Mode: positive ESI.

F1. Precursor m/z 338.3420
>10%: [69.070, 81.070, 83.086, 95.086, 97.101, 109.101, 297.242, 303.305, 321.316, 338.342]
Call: Ion formula C22H44NO+; adduct and structure open. Estimated probability 1.00. Retention time: 12.2 min.
Peak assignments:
338.342 = precursor
321.316 = C22H41O+
303.305 = C22H39+
109.101 = C8H13+
97.101 = C7H13+
95.086 = C7H11+
83.086 = C6H11+
81.070 = C6H9+
69.070 = C5H9+

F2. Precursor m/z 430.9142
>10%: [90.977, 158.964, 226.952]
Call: Likely salt cluster ion: C6H6O12Na7+. Estimated probability 0.84. Retention time: 12.0 min.

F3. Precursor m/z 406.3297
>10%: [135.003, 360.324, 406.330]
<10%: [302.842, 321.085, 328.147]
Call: Ion formula probably C23H45NNaO3+. Estimated probability 0.72. Retention time: 12.2 min.
Peak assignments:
406.330 = precursor
360.324 = C22H43NNaO+
Ranked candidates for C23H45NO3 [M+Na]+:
11-(dodecanoylamino)undecanoic acid, CCCCCCCCCCCC(=O)NCCCCCCCCCCC(=O)O: 0.09
Serinolamide A, CCCCCCCCCCCCCC=CCCC(=O)N(C)C(CO)COC: 0.04
not listed: 0.87

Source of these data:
Sample origin: Mus musculus
Instrument: Q Exactive
Preparation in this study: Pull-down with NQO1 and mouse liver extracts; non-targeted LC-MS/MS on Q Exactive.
Material: liver extract
Data set: Functional Metabolomics - NQO1 substrate screen
